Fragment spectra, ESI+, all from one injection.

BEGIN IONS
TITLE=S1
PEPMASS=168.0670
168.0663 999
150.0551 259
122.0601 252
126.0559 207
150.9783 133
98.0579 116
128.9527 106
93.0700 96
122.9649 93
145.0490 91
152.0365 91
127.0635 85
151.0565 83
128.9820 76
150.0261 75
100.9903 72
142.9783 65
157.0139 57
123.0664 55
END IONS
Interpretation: C8H10NO3+; most likely C8H9NO3 as [M+H]+. No structure assigned. RT = 268 s.
Possible structures for C8H9NO3 [M+H]+ (probability): 3-hydroxy-6-methyl-3,3a-dihydro-2H-furo[3,2-c]pyridin-4-one, CC1=NC(=O)C2C(=C1)OCC2O: 5%; 3-hydroxy-6-methyl-3,5-dihydro-2H-furo[3,2-c]pyridin-4-one, Cc1cc2c(c(=O)[nH]1)C(O)CO2: 5%; 8-oxo-1-azabicyclo[4.2.0]oct-2-ene-4-carboxylic acid, O=C(O)C1C=CN2C(=O)CC2C1: 3%; none of these: 87%
Annotated peaks: 93.0700 C7H9+; 98.0579 C5H8NO+; 122.0601 C7H8NO+; 126.0559 C6H8NO2+; 150.0551 C8H8NO2+; 168.0663 C8H10NO3+ (precursor)

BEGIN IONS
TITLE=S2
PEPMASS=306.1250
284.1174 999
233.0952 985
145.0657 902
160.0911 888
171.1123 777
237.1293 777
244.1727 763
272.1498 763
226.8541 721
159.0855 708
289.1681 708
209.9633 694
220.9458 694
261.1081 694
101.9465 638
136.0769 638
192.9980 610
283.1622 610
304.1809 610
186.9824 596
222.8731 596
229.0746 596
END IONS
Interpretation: Composition C16H17N3NaO2+; not identified further. Another ion of the same compound would help confirm this. RT = 243 s

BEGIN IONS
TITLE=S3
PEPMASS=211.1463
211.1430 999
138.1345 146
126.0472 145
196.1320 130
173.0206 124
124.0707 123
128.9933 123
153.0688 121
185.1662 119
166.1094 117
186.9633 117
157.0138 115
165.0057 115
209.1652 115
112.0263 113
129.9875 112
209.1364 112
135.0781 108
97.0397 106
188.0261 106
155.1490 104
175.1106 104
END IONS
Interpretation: Ion formula probably C11H19N2O2+. This scan alone may not settle the call. Some main peaks are unassigned, so the spectrum may be mixed. RT = 244 s

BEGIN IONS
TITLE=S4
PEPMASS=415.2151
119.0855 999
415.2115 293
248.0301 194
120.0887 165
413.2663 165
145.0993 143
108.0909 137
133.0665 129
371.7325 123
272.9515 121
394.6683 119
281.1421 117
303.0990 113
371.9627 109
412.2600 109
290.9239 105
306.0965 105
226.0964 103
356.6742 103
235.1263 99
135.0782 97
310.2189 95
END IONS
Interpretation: Ion formula probably C24H31O6+. This scan alone may not settle the call. RT = 481 s

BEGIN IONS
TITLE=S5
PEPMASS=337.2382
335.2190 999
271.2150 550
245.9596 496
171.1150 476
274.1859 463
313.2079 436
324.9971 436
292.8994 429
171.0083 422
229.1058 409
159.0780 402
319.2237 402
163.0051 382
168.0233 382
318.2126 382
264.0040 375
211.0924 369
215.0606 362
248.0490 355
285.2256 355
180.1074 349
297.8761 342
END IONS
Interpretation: Neutral losses: H2O to 319.2237. No confident formula. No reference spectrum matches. RT = 468 s

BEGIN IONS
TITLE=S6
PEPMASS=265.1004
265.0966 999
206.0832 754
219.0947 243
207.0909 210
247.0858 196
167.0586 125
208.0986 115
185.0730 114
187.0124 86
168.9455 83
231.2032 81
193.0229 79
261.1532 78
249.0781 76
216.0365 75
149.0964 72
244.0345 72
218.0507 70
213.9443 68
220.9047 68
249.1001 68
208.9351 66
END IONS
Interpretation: Ion formula probably C16H13N2O2+. RT = 252 s.
Possible structures for C16H12N2O2 [M+H]+ (probability): Perlolyrine, OCc1ccc(-c2nccc3c2[nH]c2ccccc23)o1: 46%; none of these: 54%
Annotated peaks: 167.0586 C11H7N2+; 207.0909 C14H11N2+; 247.0858 C16H11N2O+; 265.0966 C16H13N2O2+ (precursor)

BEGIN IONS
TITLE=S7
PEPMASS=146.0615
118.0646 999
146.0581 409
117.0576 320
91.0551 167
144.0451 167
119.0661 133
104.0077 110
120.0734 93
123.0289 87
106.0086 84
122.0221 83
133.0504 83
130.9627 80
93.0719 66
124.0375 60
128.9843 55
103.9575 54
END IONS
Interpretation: Composition C9H8NO+; not identified further. This scan alone may not settle the call. RT = 232 s.
Annotated peaks: 91.0551 C7H7+; 118.0646 C8H8N+; 146.0581 C9H8NO+ (precursor)

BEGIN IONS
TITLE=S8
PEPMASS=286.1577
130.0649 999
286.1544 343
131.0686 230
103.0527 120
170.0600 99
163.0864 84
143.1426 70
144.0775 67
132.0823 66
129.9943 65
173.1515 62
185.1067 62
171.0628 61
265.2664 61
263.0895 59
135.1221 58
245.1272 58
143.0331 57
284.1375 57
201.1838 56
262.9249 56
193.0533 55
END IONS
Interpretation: C16H20N3O2+; most likely C16H19N3O2 as [M+H]+. No structure assigned. This scan alone may not settle the call. RT = 258 s.
Annotated peaks: 103.0527 C8H7+; 130.0649 C9H8N+; 132.0823 C9H10N+; 144.0775 C5H10N3O2+; 163.0864 C9H11N2O+; 170.0600 C11H8NO+; 185.1067 C12H13N2+; 245.1272 C14H17N2O2+; 286.1544 C16H20N3O2+ (precursor)

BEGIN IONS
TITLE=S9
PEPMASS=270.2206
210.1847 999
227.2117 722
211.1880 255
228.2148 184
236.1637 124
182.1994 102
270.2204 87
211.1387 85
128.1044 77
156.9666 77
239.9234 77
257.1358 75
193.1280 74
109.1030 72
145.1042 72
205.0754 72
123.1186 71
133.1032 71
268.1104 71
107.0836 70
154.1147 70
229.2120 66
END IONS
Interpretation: C14H28N3O2+; most likely C14H27N3O2 as [M+H]+. No structure assigned. This scan alone may not settle the call. RT = 305 s.
Annotated peaks: 107.0836 C8H11+; 210.1847 C13H24NO+; 227.2117 C13H27N2O+

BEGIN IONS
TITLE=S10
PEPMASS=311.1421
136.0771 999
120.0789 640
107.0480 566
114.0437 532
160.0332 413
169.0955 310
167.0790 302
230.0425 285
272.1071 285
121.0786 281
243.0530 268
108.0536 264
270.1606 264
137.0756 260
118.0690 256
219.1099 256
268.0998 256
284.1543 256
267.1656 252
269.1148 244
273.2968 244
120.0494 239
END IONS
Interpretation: Ion formula probably C18H19N2O3+. This scan alone may not settle the call. RT = 230 s

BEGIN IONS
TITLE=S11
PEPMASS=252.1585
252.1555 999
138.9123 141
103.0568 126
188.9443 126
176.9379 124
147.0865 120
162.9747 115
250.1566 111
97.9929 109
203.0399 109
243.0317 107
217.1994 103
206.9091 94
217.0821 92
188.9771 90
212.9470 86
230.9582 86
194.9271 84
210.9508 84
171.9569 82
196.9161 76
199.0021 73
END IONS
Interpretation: Ion formula probably C12H23NNaO3+. Another ion of the same compound would help confirm this. RT = 327 s

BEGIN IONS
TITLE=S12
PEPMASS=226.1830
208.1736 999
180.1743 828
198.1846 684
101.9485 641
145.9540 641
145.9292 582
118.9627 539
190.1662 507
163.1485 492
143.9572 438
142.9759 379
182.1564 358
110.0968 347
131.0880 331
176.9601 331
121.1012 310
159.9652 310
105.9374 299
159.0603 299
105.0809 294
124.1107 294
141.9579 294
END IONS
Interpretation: Ion formula probably C13H24NO2+. This scan alone may not settle the call. Some main peaks are unassigned, so the spectrum may be mixed. RT = 364 s

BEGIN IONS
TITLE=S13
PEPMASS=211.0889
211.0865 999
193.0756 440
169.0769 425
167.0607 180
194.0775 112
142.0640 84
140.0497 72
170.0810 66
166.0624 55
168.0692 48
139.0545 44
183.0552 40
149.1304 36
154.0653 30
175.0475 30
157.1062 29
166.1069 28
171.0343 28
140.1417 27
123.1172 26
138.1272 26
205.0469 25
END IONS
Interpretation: Likely 1-acetyl beta carboline, CC(=O)c1nccc2c1[nH]c1ccccc12 (C13H10N2O, [M+H]+). RT = 373 s.
Possible structures for C13H10N2O [M+H]+ (probability): 1-acetyl beta carboline, CC(=O)c1nccc2c1[nH]c1ccccc12: 89%; none of these: 11%
Annotated peaks: 139.0545 C11H7+; 140.0497 C10H6N+; 142.0640 C10H8N+; 154.0653 C11H8N+; 167.0607 C11H7N2+; 169.0769 C11H9N2+; 183.0552 C11H7N2O+; 193.0756 C13H9N2+; 211.0865 C13H11N2O+ (precursor)

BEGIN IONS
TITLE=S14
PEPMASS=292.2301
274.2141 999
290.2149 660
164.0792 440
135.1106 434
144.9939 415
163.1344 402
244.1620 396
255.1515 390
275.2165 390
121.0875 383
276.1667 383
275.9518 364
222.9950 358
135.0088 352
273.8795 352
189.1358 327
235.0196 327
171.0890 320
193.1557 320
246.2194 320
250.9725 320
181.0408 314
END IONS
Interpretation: Ion formula probably C18H30NO2+. RT = 327 s

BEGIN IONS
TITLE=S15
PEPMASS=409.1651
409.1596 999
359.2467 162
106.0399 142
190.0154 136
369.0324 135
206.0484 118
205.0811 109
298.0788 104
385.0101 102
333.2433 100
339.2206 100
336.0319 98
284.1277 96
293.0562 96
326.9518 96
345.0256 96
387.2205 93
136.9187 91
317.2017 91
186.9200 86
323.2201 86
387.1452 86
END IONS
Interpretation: Ion formula probably C22H26NaO6+. Another ion of the same compound would help confirm this. RT = 433 s

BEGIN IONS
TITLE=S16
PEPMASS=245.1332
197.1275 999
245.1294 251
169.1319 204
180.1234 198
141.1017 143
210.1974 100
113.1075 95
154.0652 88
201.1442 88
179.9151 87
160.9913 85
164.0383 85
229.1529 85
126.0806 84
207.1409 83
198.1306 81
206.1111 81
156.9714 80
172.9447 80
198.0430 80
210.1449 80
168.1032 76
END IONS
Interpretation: Neutral losses: CH4S to 197.1275. Low-mass fragments fit 113.1075 C6H13N2+. Formula candidates: C11H21N2O2S+ 0.23. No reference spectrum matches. RT = 249 s

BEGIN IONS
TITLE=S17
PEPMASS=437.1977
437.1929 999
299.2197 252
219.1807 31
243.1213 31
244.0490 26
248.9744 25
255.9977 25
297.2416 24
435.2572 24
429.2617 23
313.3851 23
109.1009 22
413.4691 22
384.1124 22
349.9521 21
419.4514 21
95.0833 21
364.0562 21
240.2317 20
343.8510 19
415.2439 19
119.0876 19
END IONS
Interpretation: Ion formula probably C24H30NaO6+. Another ion of the same compound would help confirm this. RT = 481 s

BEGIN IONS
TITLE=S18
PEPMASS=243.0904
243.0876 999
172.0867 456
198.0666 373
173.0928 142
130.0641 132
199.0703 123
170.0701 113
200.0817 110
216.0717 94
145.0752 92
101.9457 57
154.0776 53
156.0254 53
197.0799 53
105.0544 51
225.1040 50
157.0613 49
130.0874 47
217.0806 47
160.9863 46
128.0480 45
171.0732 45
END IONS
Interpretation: Tentatively lumichrome, Cc1cc2nc3[nH]c(=O)[nH]c(=O)c3nc2cc1C (C12H10N4O2, [M+H]+). Class: Pteridines and derivatives. RT = 258 s.
Possible structures for C12H10N4O2 [M+H]+ (probability): lumichrome, Cc1cc2nc3[nH]c(=O)[nH]c(=O)c3nc2cc1C: 61%; none of these: 39%
Annotated peaks: 128.0480 C9H6N+; 130.0641 C9H8N+; 145.0752 C9H9N2+; 170.0701 C10H8N3+; 172.0867 C10H10N3+; 197.0799 C11H9N4+; 198.0666 C11H8N3O+; 200.0817 C11H10N3O+; 243.0876 C12H11N4O2+ (precursor)

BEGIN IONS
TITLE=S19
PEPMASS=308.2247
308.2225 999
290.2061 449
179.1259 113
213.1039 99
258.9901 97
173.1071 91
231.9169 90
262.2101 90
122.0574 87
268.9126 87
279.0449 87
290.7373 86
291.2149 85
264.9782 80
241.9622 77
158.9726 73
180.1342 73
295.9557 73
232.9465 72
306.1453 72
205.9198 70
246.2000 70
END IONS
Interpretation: Ion formula probably C18H30NO3+. This scan alone may not settle the call. RT = 326 s

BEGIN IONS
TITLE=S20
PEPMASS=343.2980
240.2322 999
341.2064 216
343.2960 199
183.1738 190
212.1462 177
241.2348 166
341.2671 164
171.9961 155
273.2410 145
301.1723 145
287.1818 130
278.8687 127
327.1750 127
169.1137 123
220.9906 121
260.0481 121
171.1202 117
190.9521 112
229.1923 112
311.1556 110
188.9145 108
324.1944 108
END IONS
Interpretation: Ion formula probably C19H39N2O3+. Some main peaks are unassigned, so the spectrum may be mixed. RT = 421 s

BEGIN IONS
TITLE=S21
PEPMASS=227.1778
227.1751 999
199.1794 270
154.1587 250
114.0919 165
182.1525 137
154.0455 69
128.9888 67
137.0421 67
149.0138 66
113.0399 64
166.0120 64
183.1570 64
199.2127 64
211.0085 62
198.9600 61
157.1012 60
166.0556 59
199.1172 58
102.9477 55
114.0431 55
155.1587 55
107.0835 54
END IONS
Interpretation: Composition C12H23N2O2+; not identified further. This scan alone may not settle the call. RT = 279 s

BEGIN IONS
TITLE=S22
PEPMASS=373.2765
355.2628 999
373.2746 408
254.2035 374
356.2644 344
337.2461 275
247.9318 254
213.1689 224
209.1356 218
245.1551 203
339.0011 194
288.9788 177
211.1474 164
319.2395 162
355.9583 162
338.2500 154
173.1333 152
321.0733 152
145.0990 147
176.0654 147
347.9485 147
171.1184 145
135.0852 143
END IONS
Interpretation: Composition C24H37O3+; not identified further. Some main peaks are unassigned, so the spectrum may be mixed. RT = 425 s

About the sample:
Species: Veillonella oral taxon 158
Mass spectrometer: maXis
Sample metadata: material: biofilm extract
Study: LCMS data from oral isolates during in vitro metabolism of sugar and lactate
Keywords: oral bacteria
